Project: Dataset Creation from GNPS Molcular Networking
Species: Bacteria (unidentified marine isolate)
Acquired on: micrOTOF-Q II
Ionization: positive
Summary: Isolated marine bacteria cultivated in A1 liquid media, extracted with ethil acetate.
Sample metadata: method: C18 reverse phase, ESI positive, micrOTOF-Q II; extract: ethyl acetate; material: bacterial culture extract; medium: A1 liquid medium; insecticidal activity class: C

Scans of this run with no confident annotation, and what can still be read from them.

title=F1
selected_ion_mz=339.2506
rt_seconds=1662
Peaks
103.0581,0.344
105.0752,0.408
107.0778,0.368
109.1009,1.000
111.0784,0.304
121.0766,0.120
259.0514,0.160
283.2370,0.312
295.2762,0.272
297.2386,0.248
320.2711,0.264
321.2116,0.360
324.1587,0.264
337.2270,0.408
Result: Best ion formula, uncertain: C20H35O4+. May be an in-source fragment.

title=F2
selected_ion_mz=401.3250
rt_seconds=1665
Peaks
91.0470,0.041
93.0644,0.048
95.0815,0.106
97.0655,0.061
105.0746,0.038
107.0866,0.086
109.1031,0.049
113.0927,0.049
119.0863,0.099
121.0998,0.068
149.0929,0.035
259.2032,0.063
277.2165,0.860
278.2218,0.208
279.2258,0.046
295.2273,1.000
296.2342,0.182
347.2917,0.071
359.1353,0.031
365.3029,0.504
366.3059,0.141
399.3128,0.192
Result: Losses from the precursor: 2 H2O to 365.3029. Small ions: 107.0866 C8H11+. No confident formula. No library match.

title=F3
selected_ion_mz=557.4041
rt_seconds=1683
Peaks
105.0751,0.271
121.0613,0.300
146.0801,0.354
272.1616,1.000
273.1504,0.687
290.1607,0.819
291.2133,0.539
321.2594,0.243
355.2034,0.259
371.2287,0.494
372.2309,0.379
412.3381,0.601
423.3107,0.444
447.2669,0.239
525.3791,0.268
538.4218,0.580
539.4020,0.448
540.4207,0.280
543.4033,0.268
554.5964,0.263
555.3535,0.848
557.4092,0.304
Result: Losses from the precursor: CH4O to 525.3791. Small ions: 146.0801 C6H12NO3+. No confident formula. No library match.

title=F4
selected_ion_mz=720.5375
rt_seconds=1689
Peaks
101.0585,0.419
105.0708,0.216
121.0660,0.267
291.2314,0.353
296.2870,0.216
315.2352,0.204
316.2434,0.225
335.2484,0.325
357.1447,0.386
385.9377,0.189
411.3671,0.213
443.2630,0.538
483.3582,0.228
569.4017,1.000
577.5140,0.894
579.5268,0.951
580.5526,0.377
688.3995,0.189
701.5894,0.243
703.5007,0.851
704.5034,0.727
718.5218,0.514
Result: Candidate ion formulas, none certain: C42H74NO8+ (88% of fragment height). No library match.

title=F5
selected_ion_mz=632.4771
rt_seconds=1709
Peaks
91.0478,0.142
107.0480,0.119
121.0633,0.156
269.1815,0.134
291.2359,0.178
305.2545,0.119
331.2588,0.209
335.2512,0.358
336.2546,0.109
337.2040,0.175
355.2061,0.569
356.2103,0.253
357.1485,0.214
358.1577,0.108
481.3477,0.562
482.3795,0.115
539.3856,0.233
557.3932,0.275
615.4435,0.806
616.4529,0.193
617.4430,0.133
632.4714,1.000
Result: Losses from the precursor: NH3 to 615.4435. No confident formula. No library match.

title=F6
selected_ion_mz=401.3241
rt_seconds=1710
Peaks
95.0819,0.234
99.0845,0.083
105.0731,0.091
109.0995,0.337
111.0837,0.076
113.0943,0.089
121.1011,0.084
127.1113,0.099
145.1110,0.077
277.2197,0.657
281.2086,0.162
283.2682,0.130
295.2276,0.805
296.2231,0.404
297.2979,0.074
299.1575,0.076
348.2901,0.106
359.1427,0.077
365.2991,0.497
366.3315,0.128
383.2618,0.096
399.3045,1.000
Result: Losses from the precursor: 2 H2O to 365.2991. Small ions: 121.1011 C9H13+. No confident formula. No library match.

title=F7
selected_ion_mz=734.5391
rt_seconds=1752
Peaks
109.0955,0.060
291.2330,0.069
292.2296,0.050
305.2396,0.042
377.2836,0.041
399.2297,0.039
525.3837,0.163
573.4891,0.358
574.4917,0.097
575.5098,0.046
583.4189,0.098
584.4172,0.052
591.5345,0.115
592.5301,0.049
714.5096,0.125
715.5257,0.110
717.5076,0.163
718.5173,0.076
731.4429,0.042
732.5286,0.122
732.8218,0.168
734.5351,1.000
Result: Losses from the precursor: NH3 to 717.5076. No confident formula. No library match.

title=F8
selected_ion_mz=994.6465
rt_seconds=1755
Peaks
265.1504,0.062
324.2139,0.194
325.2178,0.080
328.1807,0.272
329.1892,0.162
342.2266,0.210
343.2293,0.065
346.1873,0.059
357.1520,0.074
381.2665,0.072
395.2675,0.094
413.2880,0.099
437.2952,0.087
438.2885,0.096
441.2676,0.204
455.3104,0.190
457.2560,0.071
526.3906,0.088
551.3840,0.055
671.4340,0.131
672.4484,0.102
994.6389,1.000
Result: Best ion formula, uncertain: C50H88N7O13+. Class: Peptidomimetics.
Chance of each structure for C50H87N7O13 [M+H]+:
- 0.10 CCCCCCCCCC1CC(=O)NC(CCC(=O)O)C(=O)NC(CC(C)C)C(=O)NC(CC(C)C)C(=O)NC(C(C)C)C(=O)NC(CC(=O)O)C(=O)NC(CC(C)C)C(=O)NC(CC(C)C)C(=O)O1
- 0.06 CCC(C)CCCCCCC1CC(=O)NC(CCC(=O)O)C(=O)NC(CC(C)C)C(=O)NC(CC(C)C)C(=O)NC(C(C)C)C(=O)NC(CC(=O)O)C(=O)NC(CC(C)C)C(=O)NC(C(C)C)C(=O)O1
- 0.05 Lipopeptide NO, CC(C)CCCCCCC1CC(=O)NC(CCC(=O)O)C(=O)NC(CC(C)C)C(=O)NC(CC(C)C)C(=O)NC(C(C)C)C(=O)NC(CC(=O)O)C(=O)NC(CC(C)C)C(=O)NC(CC(C)C)C(=O)O1
- 0.79 none of these

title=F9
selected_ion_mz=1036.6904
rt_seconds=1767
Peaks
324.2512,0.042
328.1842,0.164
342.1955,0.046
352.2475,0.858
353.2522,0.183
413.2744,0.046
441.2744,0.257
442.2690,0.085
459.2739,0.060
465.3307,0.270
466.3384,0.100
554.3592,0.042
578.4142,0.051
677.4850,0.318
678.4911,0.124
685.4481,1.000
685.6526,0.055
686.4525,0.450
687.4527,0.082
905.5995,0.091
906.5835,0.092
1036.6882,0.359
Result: C53H94N7O13+; most likely C53H93N7O13 as [M+H]+. No structure assigned. Class: Peptidomimetics.
Chance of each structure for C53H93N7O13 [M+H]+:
- 0.12 Surfactin C, CC(C)CCCCCCCCCC1CC(O)=NC(CCC(=O)O)C(O)=NC(CC(C)C)C(O)=NC(CC(C)C)C(O)=NC(C(C)C)C(O)=NC(CC(=O)O)C(O)=NC(CC(C)C)C(O)=NC(CC(C)C)C(=O)O1
- 0.07 CC(C)CCCCCCCCCCC1OC(=O)C(CC(C)C)NC(=O)C(CC(C)C)NC(=O)C(CC(=O)O)NC(=O)C(C(C)C)NC(=O)C(CC(C)C)NC(=O)C(CC(C)C)NC(=O)C(CCC(=O)O)NC1=O
- 0.06 CCC(C)CCCCCCCCC1CC(O)=NC(CCC(=O)O)C(O)=NC(CC(C)C)C(O)=NC(CC(C)C)C(O)=NC(C(C)C)C(O)=NC(CC(=O)O)C(O)=NC(CC(C)C)C(O)=NC(CC(C)C)C(=O)O1
- 0.75 none of these

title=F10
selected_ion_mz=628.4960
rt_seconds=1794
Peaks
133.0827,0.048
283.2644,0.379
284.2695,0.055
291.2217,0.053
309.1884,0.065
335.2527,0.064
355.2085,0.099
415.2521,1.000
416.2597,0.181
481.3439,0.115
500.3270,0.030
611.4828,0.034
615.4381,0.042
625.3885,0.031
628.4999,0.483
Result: C32H70NO10+; most likely C32H66O10 as [M+NH4]+. No structure assigned. This scan alone may not settle the call.
Peak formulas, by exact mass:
- m/z 283.2644 C18H35O2+
- m/z 309.1884 C14H29O7+
- m/z 335.2527 C21H35O3+
- m/z 415.2521 C18H39O10+
- m/z 628.4999 C32H70NO10+ (precursor)
Chance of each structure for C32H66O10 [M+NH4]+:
- 0.31 CCCCCCCCCCCCCCOCCOCCOCCOCCOCCOCCOCCOCCOCCO
- 0.03 CCCCCCCCCCCCC(C)OCCOCCOCCOCCOCCOCCOCCOCCOCCO (in silico)
- 0.66 none of these

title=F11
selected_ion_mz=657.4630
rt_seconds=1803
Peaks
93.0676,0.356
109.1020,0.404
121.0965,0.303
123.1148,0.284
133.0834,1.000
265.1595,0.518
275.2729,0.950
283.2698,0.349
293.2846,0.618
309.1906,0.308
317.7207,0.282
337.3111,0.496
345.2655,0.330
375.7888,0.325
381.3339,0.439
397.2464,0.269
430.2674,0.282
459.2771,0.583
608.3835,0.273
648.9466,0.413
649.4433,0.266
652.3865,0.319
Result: Small ions: 109.1020 C8H13+. No confident formula. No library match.

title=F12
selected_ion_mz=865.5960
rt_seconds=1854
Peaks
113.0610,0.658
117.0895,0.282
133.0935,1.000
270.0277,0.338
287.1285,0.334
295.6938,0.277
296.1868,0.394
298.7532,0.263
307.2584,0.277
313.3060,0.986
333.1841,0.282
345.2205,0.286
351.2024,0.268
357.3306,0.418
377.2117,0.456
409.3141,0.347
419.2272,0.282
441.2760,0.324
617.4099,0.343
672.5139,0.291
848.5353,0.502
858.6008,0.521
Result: Small ions: 113.0610 C6H9O2+. No confident formula. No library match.

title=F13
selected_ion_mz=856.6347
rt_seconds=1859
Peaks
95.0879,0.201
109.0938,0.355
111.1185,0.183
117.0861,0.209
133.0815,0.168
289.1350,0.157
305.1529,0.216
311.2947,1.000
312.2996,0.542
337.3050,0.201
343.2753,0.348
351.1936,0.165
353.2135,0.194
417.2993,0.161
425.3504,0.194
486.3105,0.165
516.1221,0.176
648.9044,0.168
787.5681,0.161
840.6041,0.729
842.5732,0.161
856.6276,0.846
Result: No confident formula. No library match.

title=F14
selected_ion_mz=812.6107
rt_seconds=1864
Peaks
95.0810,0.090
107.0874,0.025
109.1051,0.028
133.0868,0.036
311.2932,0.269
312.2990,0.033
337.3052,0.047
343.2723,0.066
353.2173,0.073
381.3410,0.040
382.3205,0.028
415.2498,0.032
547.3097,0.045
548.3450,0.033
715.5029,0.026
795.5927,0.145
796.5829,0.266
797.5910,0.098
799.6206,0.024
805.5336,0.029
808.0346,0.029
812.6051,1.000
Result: No confident formula. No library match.

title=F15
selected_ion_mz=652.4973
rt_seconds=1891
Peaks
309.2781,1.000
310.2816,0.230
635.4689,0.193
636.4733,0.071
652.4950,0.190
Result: Tentatively CCCCCCCCC=CCCCCCCCC(=O)OCCOCCOCCOCCOCCOCCOCCOCCO or a related isomer (C34H66O10, [M+NH4]+). Class: Fatty Acyls.
Peak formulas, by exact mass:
- m/z 309.2781 C20H37O2+
- m/z 635.4689 C34H67O10+ (loss of NH3)
- m/z 652.4950 C34H70NO10+ (precursor)
Chance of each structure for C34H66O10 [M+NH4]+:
- 0.61 CCCCCCCCC=CCCCCCCCC(=O)OCCOCCOCCOCCOCCOCCOCCOCCO
- 0.39 none of these

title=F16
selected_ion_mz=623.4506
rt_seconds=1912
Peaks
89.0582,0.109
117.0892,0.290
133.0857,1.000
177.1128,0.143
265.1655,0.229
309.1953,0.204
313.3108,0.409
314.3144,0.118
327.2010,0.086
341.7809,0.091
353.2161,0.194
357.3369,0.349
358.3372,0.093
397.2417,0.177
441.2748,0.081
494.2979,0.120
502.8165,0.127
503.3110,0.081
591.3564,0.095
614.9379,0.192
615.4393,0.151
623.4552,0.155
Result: Small ions: 89.0582 C4H9O2+. No confident formula. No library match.

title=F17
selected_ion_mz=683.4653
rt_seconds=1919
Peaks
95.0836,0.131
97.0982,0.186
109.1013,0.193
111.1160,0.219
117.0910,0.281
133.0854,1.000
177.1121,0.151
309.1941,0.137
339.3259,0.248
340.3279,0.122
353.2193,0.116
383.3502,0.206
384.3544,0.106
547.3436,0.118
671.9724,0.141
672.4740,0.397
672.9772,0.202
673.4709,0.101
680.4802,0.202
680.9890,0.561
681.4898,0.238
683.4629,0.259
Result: Small ions: 111.1160 C8H15+, 109.1013 C8H13+. No confident formula. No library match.

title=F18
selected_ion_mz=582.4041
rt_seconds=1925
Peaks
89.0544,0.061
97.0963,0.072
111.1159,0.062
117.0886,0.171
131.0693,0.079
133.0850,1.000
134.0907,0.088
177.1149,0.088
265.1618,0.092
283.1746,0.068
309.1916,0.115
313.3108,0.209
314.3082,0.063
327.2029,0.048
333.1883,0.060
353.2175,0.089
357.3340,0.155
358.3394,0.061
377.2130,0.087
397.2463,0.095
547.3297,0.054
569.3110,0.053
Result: Small ions: 111.1159 C8H15+. Candidate ion formulas, none certain: C32H56NO8+ (81% of fragment height). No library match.

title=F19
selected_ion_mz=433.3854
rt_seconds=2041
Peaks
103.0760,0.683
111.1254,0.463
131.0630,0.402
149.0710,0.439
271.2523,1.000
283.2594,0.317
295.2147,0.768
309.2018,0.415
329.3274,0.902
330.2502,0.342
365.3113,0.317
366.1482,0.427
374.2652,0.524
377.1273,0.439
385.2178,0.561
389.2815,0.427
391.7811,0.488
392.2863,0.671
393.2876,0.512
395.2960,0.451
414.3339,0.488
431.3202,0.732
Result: No confident formula. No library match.

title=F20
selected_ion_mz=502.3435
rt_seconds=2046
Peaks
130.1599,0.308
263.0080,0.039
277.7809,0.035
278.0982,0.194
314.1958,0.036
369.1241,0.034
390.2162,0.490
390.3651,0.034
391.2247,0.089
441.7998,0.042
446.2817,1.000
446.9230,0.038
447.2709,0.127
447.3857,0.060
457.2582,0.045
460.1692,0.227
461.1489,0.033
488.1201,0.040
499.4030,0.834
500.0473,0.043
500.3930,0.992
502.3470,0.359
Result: Losses from the precursor: C4H8 to 446.2817. Small ions: 130.1599 C8H20N+. No confident formula. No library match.

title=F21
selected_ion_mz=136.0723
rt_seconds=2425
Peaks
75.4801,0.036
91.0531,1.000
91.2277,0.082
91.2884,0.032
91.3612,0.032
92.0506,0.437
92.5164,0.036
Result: Best ion formula, uncertain: C6H11NNaO+. This scan alone may not settle the call.

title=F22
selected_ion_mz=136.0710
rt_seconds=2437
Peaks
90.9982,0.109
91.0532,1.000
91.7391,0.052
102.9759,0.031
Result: Best ion formula, uncertain: C3H10N3O3+. This scan alone may not settle the call. Much of the strong signal is not assigned to this ion.
